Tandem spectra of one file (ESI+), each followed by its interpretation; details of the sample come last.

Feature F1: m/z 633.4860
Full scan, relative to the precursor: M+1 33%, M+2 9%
peaks = [(57.0707, 24.3, "C4H9+"), (67.0550, 7.4, "C5H7+"), (71.0863, 22.0, "C5H11+"), (81.0706, 22.9, "C6H9+"), (83.0862, 13.6, "C6H11+"), (85.1018, 17.7, "C6H13+"), (95.0860, 35.5, "C7H11+"), (96.9624, 8.1), (96.9659, 7.9), (109.1016, 20.6, "C8H13+"), (155.1431, 27.4, "C10H19O+"), (183.1745, 16.9, "C12H23O+"), (371.1631, 8.5), (383.3151, 16.1), (411.3473, 100.0, "C25H47O4+"), (433.3293, 55.5), (439.3788, 63.2, "C27H51O4+ loss of C10H19KO"), (461.3609, 44.1)]
Result: Ion formula probably C37H70KO5+. Observed at 13.4 min. Collision energy 27.5.

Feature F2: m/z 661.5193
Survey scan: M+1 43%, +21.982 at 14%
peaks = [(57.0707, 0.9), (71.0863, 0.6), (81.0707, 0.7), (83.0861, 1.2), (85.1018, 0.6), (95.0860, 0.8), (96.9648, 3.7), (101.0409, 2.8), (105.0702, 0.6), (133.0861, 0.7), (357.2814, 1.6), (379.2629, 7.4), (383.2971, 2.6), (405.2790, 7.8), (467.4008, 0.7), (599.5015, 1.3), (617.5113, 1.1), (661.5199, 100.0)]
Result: By mass alone: 105.0702 C8H9+, 95.0860 C7H11+, 85.1018 C6H13+, 83.0861 C6H11+, 81.0707 C6H9+, 71.0863 C5H11+, 57.0707 C4H9+. No confident formula. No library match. Observed at 13.5 min. Collision energy 27.5.

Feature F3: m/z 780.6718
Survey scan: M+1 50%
peaks = [(57.0708, 29.2, "C4H9+"), (67.0550, 29.7, "C5H7+"), (71.0863, 61.5, "C5H11+"), (81.0705, 63.9, "C6H9+"), (83.0862, 33.6, "C6H11+"), (85.1018, 31.0, "C6H13+"), (95.0861, 79.5, "C7H11+"), (97.1018, 24.5, "C7H13+"), (99.0810, 37.4, "C6H11O+"), (109.1017, 50.0, "C8H13+"), (123.1172, 23.8), (135.1172, 25.8), (147.1170, 37.1, "C11H15+"), (165.1275, 30.3, "C11H17O+"), (279.2317, 38.1), (467.4102, 100.0, "C29H55O4+"), (507.4047, 48.8), (591.4998, 42.1, "C37H67O5+ loss of C10H23NO2")]
Result: Ion formula probably C47H90NO7+. Observed at 13.8 min. Collision energy 27.5.

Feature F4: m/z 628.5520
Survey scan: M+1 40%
peaks = [(57.0707, 28.9, "C4H9+"), (67.0550, 6.9, "C5H7+"), (69.0706, 7.8, "C5H9+"), (71.0499, 34.4, "C4H7O+"), (71.0862, 30.1, "C5H11+"), (81.0705, 17.2, "C6H9+"), (83.0861, 14.4, "C6H11+"), (85.1018, 19.1, "C6H13+"), (89.0603, 16.9), (95.0861, 31.3, "C7H11+"), (97.1017, 10.6, "C7H13+"), (109.1016, 18.7, "C8H13+"), (123.1171, 12.4), (137.1327, 6.7, "C10H17+"), (211.2057, 13.6, "C14H27O+"), (355.2844, 100.0), (383.3158, 60.5), (523.4727, 43.2, "C33H63O4+ loss of C4H11NO2")]
Result: The ion is C37H74NO6+. Observed at 14.1 min. Collision energy 27.5.

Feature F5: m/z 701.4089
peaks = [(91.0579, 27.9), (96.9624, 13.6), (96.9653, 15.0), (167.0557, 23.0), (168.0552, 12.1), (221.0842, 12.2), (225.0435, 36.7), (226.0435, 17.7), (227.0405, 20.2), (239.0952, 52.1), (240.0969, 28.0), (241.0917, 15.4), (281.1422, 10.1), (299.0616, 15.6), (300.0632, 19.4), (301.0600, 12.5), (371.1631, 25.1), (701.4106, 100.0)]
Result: Ion formula probably C42H63KO4P+. This ion alone may not settle the call. The spectrum may be mixed. Observed at 14.2 min. Collision energy 27.5.

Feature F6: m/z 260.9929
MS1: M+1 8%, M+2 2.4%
peaks = [(55.0550, 2.2), (57.0707, 2.4), (65.0394, 9.2, "C5H5+ loss of H6O8P2"), (83.0498, 100.0, "C5H7O+ loss of H4O7P2"), (96.9645, 10.7), (98.9847, 4.4, "H4O4P+ loss of C5H7O4P"), (107.9673, 22.9), (135.0032, 14.6), (151.0156, 11.5, "C4H8O4P+ loss of CH3O4P"), (163.0157, 11.6, "C5H8O4P+ loss of H3PO4"), (181.0262, 4.9, "C5H10O5P+ loss of HPO3"), (189.0548, 4.8), (217.0857, 3.7), (230.9824, 2.2), (239.0085, 2.0), (243.1016, 4.3), (243.2112, 2.1), (260.9928, 50.7, "C5H11O8P2+ (precursor)")]
Result: Ion formula probably C5H11O8P2+. Observed at 14.4 min. Collision energy 27.5.
Possible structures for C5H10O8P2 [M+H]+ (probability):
- 44% O=P1(O)OCC2(CO1)COP(=O)(O)OC2
- 56% none of these

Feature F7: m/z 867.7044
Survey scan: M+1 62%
peaks = [(81.0705, 3.6, "C6H9+"), (83.0862, 2.8, "C6H11+"), (95.0861, 4.6, "C7H11+"), (96.9638, 4.1), (97.1018, 2.4, "C7H13+"), (109.1016, 3.5, "C8H13+"), (265.1782, 2.3, "C14H26NaO3+"), (293.2090, 15.9, "C16H30NaO3+"), (319.2249, 5.7, "C18H32NaO3+"), (321.2412, 1.8, "C18H34NaO3+"), (575.5037, 2.5, "C35H68NaO4+"), (585.4495, 8.1, "C35H62NaO5+"), (587.4647, 9.6), (597.4853, 2.1), (611.4652, 15.2, "C37H64NaO5+"), (613.4802, 4.7), (639.4977, 5.4, "C39H68NaO5+"), (867.7046, 100.0, "C53H96NaO7+ (precursor)")]
Result: Ion formula probably C53H96NaO7+. Observed at 15.4 min. Collision energy 27.5.

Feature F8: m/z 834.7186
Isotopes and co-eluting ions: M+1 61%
peaks = [(67.0551, 55.7, "C5H7+"), (69.0707, 38.1, "C5H9+"), (71.0863, 63.5, "C5H11+"), (81.0706, 88.3, "C6H9+"), (83.0862, 39.9, "C6H11+"), (85.1019, 37.8, "C6H13+"), (95.0861, 100.0, "C7H11+"), (97.1017, 45.6, "C7H13+"), (99.0810, 42.3, "C6H11O+"), (109.1016, 79.2, "C8H13+"), (121.1015, 48.1), (123.1173, 45.6), (135.1171, 74.5), (521.4565, 59.1), (535.4363, 57.3, "C33H59O5+"), (549.4884, 70.7, "C35H65O4+"), (561.4515, 49.0), (589.4835, 45.2, "C37H65O5+")]
Result: Ion formula probably C51H96NO7+. Observed at 15.4 min. Collision energy 27.5.

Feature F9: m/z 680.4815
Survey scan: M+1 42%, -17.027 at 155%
peaks = [(55.0295, 5.4), (57.0707, 4.1, "C4H9+"), (65.9387, 8.1), (65.9406, 18.2), (81.0705, 3.6), (89.0603, 4.9), (95.0860, 4.8, "C7H11+"), (96.9635, 11.1), (439.2047, 15.6, "C26H32O4P+"), (495.2300, 3.7), (495.2666, 100.0, "C30H40O4P+ loss of C12H27N"), (551.3293, 87.7, "C34H48O4P+ loss of C8H19N"), (555.3239, 10.1), (564.0073, 3.6), (607.3917, 32.3, "C38H56O4P+ loss of C4H11N"), (611.3855, 10.3), (663.4556, 8.3, "C42H64O4P+ loss of NH3"), (667.4510, 9.8)]
Result: Tentatively Tris(2,4-di-tert-butylphenyl)phosphate, CC(C)(C)c1ccc(OP(=O)(Oc2ccc(C(C)(C)C)cc2C(C)(C)C)Oc2ccc(C(C)(C)C)cc2C(C)(C)C)c(C(C)(C)C)c1 or a related isomer (C42H63O4P, [M+NH4]+). Observed at 15.5 min. Collision energy 27.5.
Possible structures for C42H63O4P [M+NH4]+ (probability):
- 31% Tris(2,4-di-tert-butylphenyl)phosphate, CC(C)(C)c1ccc(OP(=O)(Oc2ccc(C(C)(C)C)cc2C(C)(C)C)Oc2ccc(C(C)(C)C)cc2C(C)(C)C)c(C(C)(C)C)c1
- 69% none of these

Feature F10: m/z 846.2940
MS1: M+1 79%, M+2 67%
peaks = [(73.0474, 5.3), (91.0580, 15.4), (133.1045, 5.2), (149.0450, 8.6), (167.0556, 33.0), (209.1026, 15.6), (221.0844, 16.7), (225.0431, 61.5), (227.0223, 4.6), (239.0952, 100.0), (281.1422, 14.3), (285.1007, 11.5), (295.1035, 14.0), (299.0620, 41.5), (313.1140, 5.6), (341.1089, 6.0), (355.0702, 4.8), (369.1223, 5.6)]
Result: Likely siloxane background ion. Observed at 15.7 min. Collision energy 27.5.

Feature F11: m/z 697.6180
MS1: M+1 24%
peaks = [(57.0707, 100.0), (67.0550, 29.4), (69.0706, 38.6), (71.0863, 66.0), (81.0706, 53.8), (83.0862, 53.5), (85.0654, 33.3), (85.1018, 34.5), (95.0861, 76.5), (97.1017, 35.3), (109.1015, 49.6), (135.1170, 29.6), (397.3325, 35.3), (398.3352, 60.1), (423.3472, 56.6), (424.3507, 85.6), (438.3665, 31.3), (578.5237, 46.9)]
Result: Ion formula probably C42H82NO6+. Observed at 15.8 min. Collision energy 27.5.

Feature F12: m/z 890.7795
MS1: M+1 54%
peaks = [(67.0550, 37.0, "C5H7+"), (69.0707, 32.3, "C5H9+"), (71.0863, 22.3, "C5H11+"), (81.0705, 77.2, "C6H9+"), (83.0862, 40.9, "C6H11+"), (95.0861, 83.0, "C7H11+"), (97.1017, 32.3, "C7H13+"), (109.1016, 49.4, "C8H13+"), (121.1015, 38.2), (123.1172, 30.6), (135.1171, 31.5), (149.1327, 21.5, "C11H17+"), (263.2373, 20.6, "C18H31O+"), (573.4883, 34.3, "C37H65O4+"), (575.5041, 100.0, "C37H67O4+"), (577.5164, 28.0), (599.5040, 46.1), (601.5197, 32.3, "C39H69O4+")]
Result: C55H104NO7+; most likely C55H100O7 as [M+NH4]+. No structure assigned. Observed at 16.1 min. Collision energy 27.5.

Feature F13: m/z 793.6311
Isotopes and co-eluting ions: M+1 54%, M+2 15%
peaks = [(67.0550, 6.1, "C5H7+"), (69.0706, 4.1, "C5H9+"), (81.0705, 8.7, "C6H9+"), (83.0862, 4.4, "C6H11+"), (95.0861, 9.7, "C7H11+"), (109.1016, 5.3, "C8H13+"), (121.1015, 4.2), (135.1171, 5.8), (489.3946, 5.2), (491.4103, 13.5), (493.4261, 4.3), (511.3765, 6.9, "C31H52NaO4+"), (513.3924, 16.0, "C31H54NaO4+"), (539.4083, 5.1, "C33H56NaO4+"), (599.5040, 5.7), (621.4860, 8.1, "C39H66NaO4+ loss of C10H20O2"), (623.5012, 4.0), (793.6325, 100.0, "C49H86NaO6+ (precursor)")]
Result: Ion formula probably C49H86NaO6+. Observed at 16.4 min. Collision energy 27.5.

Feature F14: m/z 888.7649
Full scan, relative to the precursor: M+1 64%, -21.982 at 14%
peaks = [(67.0550, 40.1, "C5H7+"), (69.0706, 21.1, "C5H9+"), (71.0863, 39.5, "C5H11+"), (81.0705, 70.2, "C6H9+"), (83.0862, 29.6, "C6H11+"), (95.0861, 73.8, "C7H11+"), (97.1017, 24.1, "C7H13+"), (99.0809, 32.0, "C6H11O+"), (109.1016, 47.4, "C8H13+"), (121.1015, 29.7), (123.1171, 29.2), (135.1170, 32.7), (147.1170, 35.6, "C11H15+"), (279.2320, 44.5), (575.5040, 100.0, "C37H67O4+"), (589.4830, 37.1), (591.4987, 45.3), (615.4987, 62.5)]
Result: Ion formula probably C55H102NO7+. Observed at 16.5 min. Collision energy 27.5.

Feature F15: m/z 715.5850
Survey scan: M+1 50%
peaks = [(57.0707, 6.2, "C4H9+"), (71.0863, 9.5, "C5H11+"), (81.0706, 6.5, "C6H9+"), (95.0861, 9.0, "C7H11+"), (99.0810, 5.2, "C6H11O+"), (109.1016, 5.7, "C8H13+"), (135.1171, 7.0), (411.3474, 7.4), (433.3297, 5.5, "C25H46NaO4+"), (437.3631, 22.7), (459.3451, 18.0, "C27H48NaO4+"), (465.3947, 7.8), (487.3766, 5.7, "C29H52NaO4+"), (523.4728, 9.6), (545.4548, 6.2, "C33H62NaO4+ loss of C10H18O2"), (577.5196, 8.8), (599.5018, 5.6, "C37H68NaO4+ loss of C6H12O2"), (715.5855, 100.0, "C43H80NaO6+ (precursor)")]
Result: C43H80NaO6+; most likely C43H80O6 as [M+Na]+. No structure assigned. Observed at 16.5 min. Collision energy 27.5.

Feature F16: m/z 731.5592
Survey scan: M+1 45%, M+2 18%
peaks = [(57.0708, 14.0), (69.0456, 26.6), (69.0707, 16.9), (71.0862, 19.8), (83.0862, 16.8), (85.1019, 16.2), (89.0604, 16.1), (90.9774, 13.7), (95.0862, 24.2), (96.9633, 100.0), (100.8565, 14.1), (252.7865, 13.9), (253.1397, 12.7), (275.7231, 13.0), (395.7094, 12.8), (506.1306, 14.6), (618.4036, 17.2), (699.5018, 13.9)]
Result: Ion formula probably C41H80O8P+. A better scan would help confirm this. Observed at 16.6 min. Collision energy 27.5.

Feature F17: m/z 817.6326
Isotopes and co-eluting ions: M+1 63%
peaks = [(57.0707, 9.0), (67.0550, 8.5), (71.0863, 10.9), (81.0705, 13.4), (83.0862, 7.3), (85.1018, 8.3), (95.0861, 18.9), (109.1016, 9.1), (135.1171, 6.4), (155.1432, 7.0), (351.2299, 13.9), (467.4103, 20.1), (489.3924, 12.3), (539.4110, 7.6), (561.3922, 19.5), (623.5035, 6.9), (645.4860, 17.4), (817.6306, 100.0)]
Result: By mass alone: 109.1016 C8H13+, 95.0861 C7H11+, 85.1018 C6H13+, 83.0862 C6H11+, 81.0705 C6H9+, 71.0863 C5H11+, 67.0550 C5H7+, 57.0707 C4H9+. No confident formula. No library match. Observed at 16.7 min. Collision energy 27.5.

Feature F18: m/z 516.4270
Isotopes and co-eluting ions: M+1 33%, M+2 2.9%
peaks = [(57.0707, 51.9, "C4H9+"), (67.0550, 6.1, "C5H7+"), (71.0863, 11.4, "C5H11+"), (81.0706, 14.3, "C6H9+"), (85.1018, 7.1, "C6H13+"), (90.9773, 12.5), (95.0861, 14.6, "C7H11+"), (107.9674, 8.1), (109.1016, 14.1, "C8H13+"), (127.1120, 64.7, "C8H15O+"), (145.1225, 21.5, "C8H17O2+"), (155.1432, 20.7, "C10H19O+"), (158.9643, 12.7), (173.1540, 6.9, "C10H21O2+"), (205.1801, 5.7, "C11H25O3+"), (226.9518, 9.4), (327.2533, 54.3, "C19H35O4+ loss of C10H23NO2"), (355.2845, 100.0)]
Result: The ion is C29H58NO6+. Observed at 16.8 min. Collision energy 27.5.

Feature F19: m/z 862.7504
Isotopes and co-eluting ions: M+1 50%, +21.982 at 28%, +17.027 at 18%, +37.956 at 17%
peaks = [(67.0550, 45.4, "C5H7+"), (69.0707, 44.7, "C5H9+"), (71.0863, 37.8, "C5H11+"), (81.0706, 84.3, "C6H9+"), (83.0862, 53.1, "C6H11+"), (85.1018, 28.4, "C6H13+"), (95.0861, 96.1, "C7H11+"), (97.1017, 35.0, "C7H13+"), (109.1016, 66.7, "C8H13+"), (121.1016, 57.6), (123.1172, 40.4), (135.1171, 59.3), (149.1327, 29.6, "C11H17+"), (277.2163, 28.6), (551.5045, 29.2, "C35H67O4+"), (563.4666, 47.8), (577.5197, 80.5, "C37H69O4+"), (589.4825, 100.0)]
Result: Ion formula probably C53H100NO7+. Observed at 17.1 min. Collision energy 27.5.

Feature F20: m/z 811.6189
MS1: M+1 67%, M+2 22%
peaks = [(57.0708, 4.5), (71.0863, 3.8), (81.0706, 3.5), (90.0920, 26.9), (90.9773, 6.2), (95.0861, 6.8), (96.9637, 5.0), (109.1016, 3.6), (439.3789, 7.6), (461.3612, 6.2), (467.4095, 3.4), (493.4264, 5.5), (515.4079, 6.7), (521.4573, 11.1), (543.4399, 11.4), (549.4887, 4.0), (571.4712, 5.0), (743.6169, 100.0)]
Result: Ion formula probably C49H88KO6+. This ion alone may not settle the call. Observed at 17.3 min. Collision energy 27.5.

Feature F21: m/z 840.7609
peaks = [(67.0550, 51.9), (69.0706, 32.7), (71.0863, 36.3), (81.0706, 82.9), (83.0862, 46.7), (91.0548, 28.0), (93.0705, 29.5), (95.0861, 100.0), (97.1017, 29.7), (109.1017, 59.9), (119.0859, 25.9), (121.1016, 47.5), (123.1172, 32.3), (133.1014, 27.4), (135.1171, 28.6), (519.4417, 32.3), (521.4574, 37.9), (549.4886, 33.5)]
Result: By mass alone: 133.1014 C10H13+, 119.0859 C9H11+, 109.1017 C8H13+, 97.1017 C7H13+, 95.0861 C7H11+, 93.0705 C7H9+, 91.0548 C7H7+, 83.0862 C6H11+, 81.0706 C6H9+, 71.0863 C5H11+, 69.0706 C5H9+, 67.0550 C5H7+. Commonly read as 91.0548 (benzyl or tropylium), though other structures fit. No confident formula. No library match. The spectrum may be mixed. Observed at 17.3 min. Collision energy 27.5.

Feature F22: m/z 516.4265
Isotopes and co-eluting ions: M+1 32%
peaks = [(57.0708, 57.1, "C4H9+"), (67.0550, 6.8, "C5H7+"), (71.0863, 13.6, "C5H11+"), (81.0705, 12.0, "C6H9+"), (85.1018, 7.0, "C6H13+"), (90.9773, 5.9), (95.0860, 11.3, "C7H11+"), (109.1015, 14.9, "C8H13+"), (127.1120, 73.6, "C8H15O+"), (137.1327, 4.9, "C10H17+"), (143.0163, 6.0), (145.1225, 18.8, "C8H17O2+"), (155.1433, 23.4, "C10H19O+"), (158.9643, 9.8), (173.1540, 6.5, "C10H21O2+"), (205.1799, 5.6, "C11H25O3+"), (327.2532, 61.3), (355.2845, 100.0)]
Result: The ion is C29H58NO6+. Class: Glycerolipids. Observed at 17.3 min. Collision energy 27.5.

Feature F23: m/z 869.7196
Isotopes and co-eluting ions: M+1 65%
peaks = [(67.0550, 2.0, "C5H7+"), (71.0863, 2.4, "C5H11+"), (81.0705, 3.3, "C6H9+"), (83.0861, 1.9, "C6H11+"), (95.0861, 3.9, "C7H11+"), (97.1017, 1.6, "C7H13+"), (109.1016, 2.9, "C8H13+"), (123.1172, 1.6), (293.2089, 8.3), (319.2246, 27.5, "C18H32NaO3+"), (321.2402, 3.0), (551.5046, 2.6), (585.4498, 2.2, "C35H62NaO5+"), (587.4652, 5.0, "C35H64NaO5+"), (613.4808, 30.1, "C37H66NaO5+"), (641.5126, 2.0, "C39H70NaO5+"), (743.6162, 1.6), (869.7213, 100.0, "C53H98NaO7+ (precursor)")]
Result: Ion formula probably C53H98NaO7+. Observed at 17.4 min. Collision energy 27.5.

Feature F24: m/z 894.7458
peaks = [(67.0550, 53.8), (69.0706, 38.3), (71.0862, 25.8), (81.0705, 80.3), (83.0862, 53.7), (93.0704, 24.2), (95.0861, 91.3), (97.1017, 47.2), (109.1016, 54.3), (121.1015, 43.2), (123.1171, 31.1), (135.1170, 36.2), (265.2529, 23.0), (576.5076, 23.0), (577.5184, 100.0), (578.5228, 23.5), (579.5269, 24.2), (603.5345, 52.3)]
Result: The ion is C57H98NO6+. The selected precursor is its M+2 isotope peak. The spectrum may be mixed. Observed at 17.4 min. Collision energy 27.5.

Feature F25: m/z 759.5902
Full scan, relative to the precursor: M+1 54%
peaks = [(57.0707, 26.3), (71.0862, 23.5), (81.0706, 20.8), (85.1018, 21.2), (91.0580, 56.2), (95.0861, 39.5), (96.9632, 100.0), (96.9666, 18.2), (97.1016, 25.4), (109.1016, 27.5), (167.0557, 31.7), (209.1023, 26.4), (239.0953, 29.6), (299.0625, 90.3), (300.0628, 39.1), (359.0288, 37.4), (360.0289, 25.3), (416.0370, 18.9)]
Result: The ion is C45H84KO6+. This ion alone may not settle the call. Observed at 17.6 min. Collision energy 27.5.

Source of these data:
Source: Homo sapiens
Instrument: Thermo Q Exactive Orbitrap
Material: adipose tissue
Extract: hexane phase (neutral lipids)
Clinical group: healthy
Run details: sample source: Abdominal WAT; chromatography: Reversed phase; Thermo Accucore C18 (150 x 2.1mm,2.6um); extraction phase: HEX
Project: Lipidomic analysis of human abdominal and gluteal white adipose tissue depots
